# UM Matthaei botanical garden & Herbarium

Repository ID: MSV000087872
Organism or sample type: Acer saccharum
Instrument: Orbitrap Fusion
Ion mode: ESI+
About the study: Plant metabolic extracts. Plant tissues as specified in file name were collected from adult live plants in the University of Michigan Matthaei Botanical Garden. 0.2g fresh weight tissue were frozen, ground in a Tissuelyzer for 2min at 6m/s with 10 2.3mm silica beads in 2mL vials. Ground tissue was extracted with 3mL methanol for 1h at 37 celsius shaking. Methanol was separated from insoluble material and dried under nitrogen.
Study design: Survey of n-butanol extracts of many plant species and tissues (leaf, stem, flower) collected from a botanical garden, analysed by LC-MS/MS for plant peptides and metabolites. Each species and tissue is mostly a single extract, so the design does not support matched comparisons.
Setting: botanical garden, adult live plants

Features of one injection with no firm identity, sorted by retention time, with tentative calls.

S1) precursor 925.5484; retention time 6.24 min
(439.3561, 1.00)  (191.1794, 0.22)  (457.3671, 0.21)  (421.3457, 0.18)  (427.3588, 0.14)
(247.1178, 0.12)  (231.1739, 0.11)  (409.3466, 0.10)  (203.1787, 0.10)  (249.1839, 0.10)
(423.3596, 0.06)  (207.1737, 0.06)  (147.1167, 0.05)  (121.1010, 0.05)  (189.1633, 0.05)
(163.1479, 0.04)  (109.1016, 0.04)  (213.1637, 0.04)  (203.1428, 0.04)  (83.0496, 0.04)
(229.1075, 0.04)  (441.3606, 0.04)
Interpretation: Ion formula probably C49H81O16+.
Annotated peaks: 457.3671 C30H49O3+; 439.3561 C30H47O2+; 427.3588 C29H47O2+; 423.3596 C30H47O+; 421.3457 C30H45O+; 409.3466 C29H45O+; 249.1839 C16H25O2+; 247.1178 C11H19O6+; 231.1739 C16H23O+; 213.1637 C16H21+; 207.1737 C14H23O+; 203.1787 C15H23+; 191.1794 C14H23+; 189.1633 C14H21+; 163.1479 C12H19+; 147.1167 C11H15+; 121.1010 C9H13+; 109.1016 C8H13+

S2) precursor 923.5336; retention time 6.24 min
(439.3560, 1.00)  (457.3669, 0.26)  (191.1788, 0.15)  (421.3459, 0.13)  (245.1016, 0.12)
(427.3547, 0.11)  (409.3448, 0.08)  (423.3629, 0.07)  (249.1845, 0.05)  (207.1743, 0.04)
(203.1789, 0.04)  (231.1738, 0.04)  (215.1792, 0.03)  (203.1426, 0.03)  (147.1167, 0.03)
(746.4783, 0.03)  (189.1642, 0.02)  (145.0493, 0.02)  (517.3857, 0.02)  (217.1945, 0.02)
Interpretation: Ion formula probably C49H79O16+.
Annotated peaks: 457.3669 C30H49O3+; 439.3560 C30H47O2+; 427.3547 C29H47O2+; 423.3629 C30H47O+; 421.3459 C30H45O+; 409.3448 C29H45O+; 249.1845 C16H25O2+; 245.1016 C11H17O6+; 207.1743 C14H23O+; 191.1788 C14H23+

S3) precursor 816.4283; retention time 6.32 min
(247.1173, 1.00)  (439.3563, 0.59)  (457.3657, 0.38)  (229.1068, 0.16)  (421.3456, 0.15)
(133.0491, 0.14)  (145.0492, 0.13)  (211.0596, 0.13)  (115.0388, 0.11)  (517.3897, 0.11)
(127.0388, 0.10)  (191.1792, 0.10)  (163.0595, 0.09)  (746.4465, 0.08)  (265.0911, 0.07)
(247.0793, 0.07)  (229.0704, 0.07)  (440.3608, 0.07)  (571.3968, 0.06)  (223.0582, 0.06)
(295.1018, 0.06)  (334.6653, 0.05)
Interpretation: Ion formula probably C40H64NO16+. The selected precursor is its M+2 isotope peak.

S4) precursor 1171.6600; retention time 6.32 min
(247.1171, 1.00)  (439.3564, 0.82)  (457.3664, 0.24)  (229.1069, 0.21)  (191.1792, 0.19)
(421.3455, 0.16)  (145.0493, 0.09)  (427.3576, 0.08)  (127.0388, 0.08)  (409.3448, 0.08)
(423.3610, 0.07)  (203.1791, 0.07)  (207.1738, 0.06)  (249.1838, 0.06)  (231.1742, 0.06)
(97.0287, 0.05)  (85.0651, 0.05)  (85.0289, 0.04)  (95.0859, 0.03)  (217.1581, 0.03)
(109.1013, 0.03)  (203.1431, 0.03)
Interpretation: Ion formula probably C60H97O22+. The selected precursor is its M+2 isotope peak.

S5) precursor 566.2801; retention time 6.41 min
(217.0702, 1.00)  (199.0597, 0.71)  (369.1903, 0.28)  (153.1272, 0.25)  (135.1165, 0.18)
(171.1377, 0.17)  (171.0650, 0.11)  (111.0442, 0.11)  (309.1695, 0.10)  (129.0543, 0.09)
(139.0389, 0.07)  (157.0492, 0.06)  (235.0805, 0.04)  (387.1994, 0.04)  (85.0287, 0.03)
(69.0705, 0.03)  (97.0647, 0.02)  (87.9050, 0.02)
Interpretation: Ion formula probably C25H44NO13+.
Annotated peaks: 369.1903 C19H29O7+; 309.1695 C17H25O5+; 235.0805 C9H15O7+; 217.0702 C9H13O6+; 199.0597 C9H11O5+; 171.1377 C10H19O2+; 171.0650 C8H11O4+; 157.0492 C7H9O4+; 153.1272 C10H17O+; 139.0389 C7H7O3+; 135.1165 C10H15+; 129.0543 C6H9O3+; 111.0442 C6H7O2+

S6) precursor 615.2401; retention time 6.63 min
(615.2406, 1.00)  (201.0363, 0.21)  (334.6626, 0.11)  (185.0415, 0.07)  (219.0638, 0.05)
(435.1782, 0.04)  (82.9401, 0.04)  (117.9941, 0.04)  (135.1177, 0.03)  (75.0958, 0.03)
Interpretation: Ion formula probably C30H40NaO12+.
Annotated peaks: 615.2406 C30H40NaO12+ precursor; 435.1782 C24H28NaO6+; 219.0638 C12H11O4+; 201.0363 C6H10NaO6+; 185.0415 C6H10NaO5+

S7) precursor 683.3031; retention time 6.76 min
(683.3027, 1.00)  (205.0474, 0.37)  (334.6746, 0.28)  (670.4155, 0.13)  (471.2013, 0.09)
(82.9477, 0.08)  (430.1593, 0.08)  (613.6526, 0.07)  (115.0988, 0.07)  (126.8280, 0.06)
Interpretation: Ion formula probably C35H48NaO12+.

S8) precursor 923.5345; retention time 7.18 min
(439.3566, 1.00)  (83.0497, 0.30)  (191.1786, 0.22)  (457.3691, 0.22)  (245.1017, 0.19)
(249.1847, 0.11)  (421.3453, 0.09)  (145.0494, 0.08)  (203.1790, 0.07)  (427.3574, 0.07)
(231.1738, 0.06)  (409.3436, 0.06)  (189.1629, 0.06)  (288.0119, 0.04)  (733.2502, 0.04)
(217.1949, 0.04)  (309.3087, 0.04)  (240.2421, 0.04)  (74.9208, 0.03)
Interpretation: Ion formula probably C49H79O16+.
Annotated peaks: 457.3691 C30H49O3+; 439.3566 C30H47O2+; 427.3574 C29H47O2+; 421.3453 C30H45O+; 249.1847 C16H25O2+; 245.1017 C11H17O6+; 231.1738 C16H23O+; 217.1949 C16H25+; 203.1790 C15H23+; 191.1786 C14H23+; 189.1629 C14H21+; 145.0494 C6H9O4+; 83.0497 C5H7O+

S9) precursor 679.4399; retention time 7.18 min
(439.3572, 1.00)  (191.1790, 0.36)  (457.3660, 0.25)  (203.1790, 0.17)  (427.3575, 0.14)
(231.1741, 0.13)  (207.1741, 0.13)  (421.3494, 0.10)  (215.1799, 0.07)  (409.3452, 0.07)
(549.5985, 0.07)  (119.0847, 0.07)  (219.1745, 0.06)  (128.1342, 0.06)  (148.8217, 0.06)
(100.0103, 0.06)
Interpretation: Likely formula C38H62O10 ([M+H]+, ion C38H63O10+).
Candidates for C38H62O10 [M+H]+, with the chance of each: 17% Fuscoatroside, CC(=O)OC1CC2(C)C3=C(CCC2C(C)(C)C1OC1OC(CO)C(O)C(O)C1O)C1(C)CCC(C)(C(C)C(C)C)C(C(=O)O)C1(C)CC3; 83% not listed
Annotated peaks: 457.3660 C30H49O3+; 439.3572 C30H47O2+; 427.3575 C29H47O2+; 409.3452 C29H45O+; 231.1741 C16H23O+; 219.1745 C15H23O+; 215.1799 C16H23+; 207.1741 C14H23O+; 203.1790 C15H23+; 191.1790 C14H23+; 119.0847 C9H11+

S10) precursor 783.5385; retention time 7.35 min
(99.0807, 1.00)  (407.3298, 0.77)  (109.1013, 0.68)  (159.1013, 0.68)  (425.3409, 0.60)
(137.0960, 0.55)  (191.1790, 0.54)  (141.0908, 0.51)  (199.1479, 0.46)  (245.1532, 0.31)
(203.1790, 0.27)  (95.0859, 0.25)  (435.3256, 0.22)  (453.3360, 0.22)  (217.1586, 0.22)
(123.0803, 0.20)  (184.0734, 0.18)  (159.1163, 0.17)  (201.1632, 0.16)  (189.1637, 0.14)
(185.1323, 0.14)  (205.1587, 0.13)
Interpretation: Fragments with one fitting formula: 159.1163 C12H15+, 159.1013 C8H15O3+, 137.0960 C9H13O+, 123.0803 C8H11O+, 109.1013 C8H13+, 99.0807 C6H11O+, 95.0859 C7H11+.

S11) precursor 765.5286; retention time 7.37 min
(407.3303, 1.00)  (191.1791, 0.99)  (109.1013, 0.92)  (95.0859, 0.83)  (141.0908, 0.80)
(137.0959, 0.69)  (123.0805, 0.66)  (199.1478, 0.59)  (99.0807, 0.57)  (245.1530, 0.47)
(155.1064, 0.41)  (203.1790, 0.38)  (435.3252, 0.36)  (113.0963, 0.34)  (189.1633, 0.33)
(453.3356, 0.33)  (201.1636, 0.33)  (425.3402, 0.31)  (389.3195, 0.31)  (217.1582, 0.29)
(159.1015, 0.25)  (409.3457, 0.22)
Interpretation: Fragments with one fitting formula: 159.1015 C8H15O3+, 155.1064 C9H15O2+, 141.0908 C8H13O2+, 137.0959 C9H13O+, 123.0805 C8H11O+, 113.0963 C7H13O+, 109.1013 C8H13+, 99.0807 C6H11O+, 95.0859 C7H11+.

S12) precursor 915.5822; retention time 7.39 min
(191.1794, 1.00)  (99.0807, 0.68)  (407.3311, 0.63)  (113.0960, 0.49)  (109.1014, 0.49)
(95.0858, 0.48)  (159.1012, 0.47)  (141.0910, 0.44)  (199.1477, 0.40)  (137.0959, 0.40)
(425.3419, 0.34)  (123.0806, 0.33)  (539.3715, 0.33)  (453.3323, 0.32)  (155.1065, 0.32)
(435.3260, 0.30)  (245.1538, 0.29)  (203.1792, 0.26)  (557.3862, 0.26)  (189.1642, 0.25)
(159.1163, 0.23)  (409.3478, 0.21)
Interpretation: Fragments with one fitting formula: 159.1163 C12H15+, 155.1065 C9H15O2+, 141.0910 C8H13O2+, 137.0959 C9H13O+, 123.0806 C8H11O+, 113.0960 C7H13O+, 109.1014 C8H13+, 99.0807 C6H11O+, 95.0858 C7H11+.

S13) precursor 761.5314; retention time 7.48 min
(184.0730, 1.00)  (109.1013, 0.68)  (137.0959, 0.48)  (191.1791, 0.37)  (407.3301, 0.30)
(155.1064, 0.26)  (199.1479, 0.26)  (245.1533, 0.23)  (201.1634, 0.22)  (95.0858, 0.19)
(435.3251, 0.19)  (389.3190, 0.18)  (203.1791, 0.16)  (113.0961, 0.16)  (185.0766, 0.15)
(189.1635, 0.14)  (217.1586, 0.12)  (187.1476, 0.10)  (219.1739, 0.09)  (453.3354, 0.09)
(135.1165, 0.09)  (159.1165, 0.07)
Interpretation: Fragments with one fitting formula: 159.1165 C12H15+, 155.1064 C9H15O2+, 137.0959 C9H13O+, 135.1165 C10H15+, 113.0961 C7H13O+, 109.1013 C8H13+, 95.0858 C7H11+.

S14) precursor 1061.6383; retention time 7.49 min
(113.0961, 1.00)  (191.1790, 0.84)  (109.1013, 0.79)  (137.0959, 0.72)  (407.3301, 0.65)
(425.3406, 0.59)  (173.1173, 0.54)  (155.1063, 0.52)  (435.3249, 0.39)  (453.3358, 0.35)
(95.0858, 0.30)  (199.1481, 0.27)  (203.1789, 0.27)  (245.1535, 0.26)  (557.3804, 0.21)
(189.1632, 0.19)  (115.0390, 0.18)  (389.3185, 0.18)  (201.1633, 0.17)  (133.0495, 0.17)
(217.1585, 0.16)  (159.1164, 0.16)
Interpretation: Fragments with one fitting formula: 173.1173 C9H17O3+, 159.1164 C12H15+, 137.0959 C9H13O+, 115.0390 C5H7O3+, 113.0961 C7H13O+, 109.1013 C8H13+, 95.0858 C7H11+.

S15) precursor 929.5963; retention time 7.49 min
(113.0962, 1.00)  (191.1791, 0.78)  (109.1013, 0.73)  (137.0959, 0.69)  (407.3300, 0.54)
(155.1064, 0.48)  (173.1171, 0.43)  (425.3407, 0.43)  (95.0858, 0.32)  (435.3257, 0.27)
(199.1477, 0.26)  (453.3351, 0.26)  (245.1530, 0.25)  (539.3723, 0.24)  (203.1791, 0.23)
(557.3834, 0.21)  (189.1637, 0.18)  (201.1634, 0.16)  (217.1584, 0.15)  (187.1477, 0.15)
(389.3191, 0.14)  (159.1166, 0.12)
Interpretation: Fragments with one fitting formula: 173.1171 C9H17O3+, 159.1166 C12H15+, 155.1064 C9H15O2+, 137.0959 C9H13O+, 113.0962 C7H13O+, 109.1013 C8H13+, 95.0858 C7H11+.

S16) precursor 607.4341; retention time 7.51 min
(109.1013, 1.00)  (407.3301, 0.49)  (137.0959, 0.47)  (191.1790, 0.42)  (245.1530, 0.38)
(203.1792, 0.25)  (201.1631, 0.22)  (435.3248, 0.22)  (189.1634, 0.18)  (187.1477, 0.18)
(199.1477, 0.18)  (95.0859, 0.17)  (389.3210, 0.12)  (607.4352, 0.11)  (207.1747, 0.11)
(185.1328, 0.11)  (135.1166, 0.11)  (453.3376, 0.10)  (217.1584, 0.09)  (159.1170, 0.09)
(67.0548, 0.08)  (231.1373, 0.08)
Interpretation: Likely formula C39H58O5 ([M+H]+, ion C39H59O5+). Class: Prenol lipids.
Annotated peaks: 607.4352 C39H59O5+ precursor; 453.3376 C30H45O3+; 435.3248 C30H43O2+; 407.3301 C29H43O+; 389.3210 C29H41+; 245.1530 C16H21O2+; 231.1373 C15H19O2+; 217.1584 C15H21O+; 207.1747 C14H23O+; 203.1792 C15H23+; 201.1631 C15H21+; 199.1477 C15H19+; 191.1790 C14H23+; 189.1634 C14H21+; 187.1477 C14H19+; 185.1328 C14H17+; 159.1170 C12H15+; 137.0959 C9H13O+; 135.1166 C10H15+; 109.1013 C8H13+; 95.0859 C7H11+; 67.0548 C5H7+

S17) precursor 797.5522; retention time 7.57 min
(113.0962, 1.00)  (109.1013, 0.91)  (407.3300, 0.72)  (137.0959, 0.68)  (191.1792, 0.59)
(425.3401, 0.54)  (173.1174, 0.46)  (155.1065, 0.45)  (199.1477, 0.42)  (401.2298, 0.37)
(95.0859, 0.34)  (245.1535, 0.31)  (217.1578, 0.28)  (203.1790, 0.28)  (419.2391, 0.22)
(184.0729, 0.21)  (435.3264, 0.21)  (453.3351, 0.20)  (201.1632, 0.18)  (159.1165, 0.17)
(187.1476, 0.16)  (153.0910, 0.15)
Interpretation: Fragments with one fitting formula: 173.1174 C9H17O3+, 159.1165 C12H15+, 155.1065 C9H15O2+, 113.0962 C7H13O+, 109.1013 C8H13+, 95.0859 C7H11+.

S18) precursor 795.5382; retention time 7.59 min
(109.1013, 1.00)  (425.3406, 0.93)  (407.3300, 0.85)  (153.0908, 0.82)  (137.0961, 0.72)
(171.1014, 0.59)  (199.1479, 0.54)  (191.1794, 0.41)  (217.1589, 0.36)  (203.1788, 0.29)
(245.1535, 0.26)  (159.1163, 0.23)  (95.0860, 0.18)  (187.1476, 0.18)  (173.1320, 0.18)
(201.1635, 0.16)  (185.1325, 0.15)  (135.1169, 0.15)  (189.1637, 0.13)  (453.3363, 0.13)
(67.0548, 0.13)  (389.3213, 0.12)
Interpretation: Fragments with one fitting formula: 173.1320 C13H17+, 159.1163 C12H15+, 137.0961 C9H13O+, 135.1169 C10H15+, 109.1013 C8H13+, 95.0860 C7H11+, 67.0548 C5H7+.

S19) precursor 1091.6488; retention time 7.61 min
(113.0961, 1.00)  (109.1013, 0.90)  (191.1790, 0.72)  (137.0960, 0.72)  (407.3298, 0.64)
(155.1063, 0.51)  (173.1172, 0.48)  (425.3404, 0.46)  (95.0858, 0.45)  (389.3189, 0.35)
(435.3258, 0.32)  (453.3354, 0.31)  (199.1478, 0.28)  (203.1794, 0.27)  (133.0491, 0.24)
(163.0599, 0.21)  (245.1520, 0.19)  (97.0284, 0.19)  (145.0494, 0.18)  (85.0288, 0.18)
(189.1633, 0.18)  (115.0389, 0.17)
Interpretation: Fragments with one fitting formula: 173.1172 C9H17O3+, 137.0960 C9H13O+, 115.0389 C5H7O3+, 113.0961 C7H13O+, 109.1013 C8H13+, 97.0284 C5H5O2+, 95.0858 C7H11+, 85.0288 C4H5O2+.

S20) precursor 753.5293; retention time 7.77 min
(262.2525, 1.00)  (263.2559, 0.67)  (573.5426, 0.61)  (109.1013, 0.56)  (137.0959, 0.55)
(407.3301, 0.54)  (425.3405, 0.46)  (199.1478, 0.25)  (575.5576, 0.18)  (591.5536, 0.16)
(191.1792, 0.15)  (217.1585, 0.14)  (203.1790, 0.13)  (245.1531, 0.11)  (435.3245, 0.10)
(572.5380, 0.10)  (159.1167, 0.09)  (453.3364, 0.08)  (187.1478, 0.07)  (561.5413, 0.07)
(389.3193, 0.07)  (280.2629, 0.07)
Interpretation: Fragments with one fitting formula: 159.1167 C12H15+, 137.0959 C9H13O+, 109.1013 C8H13+.
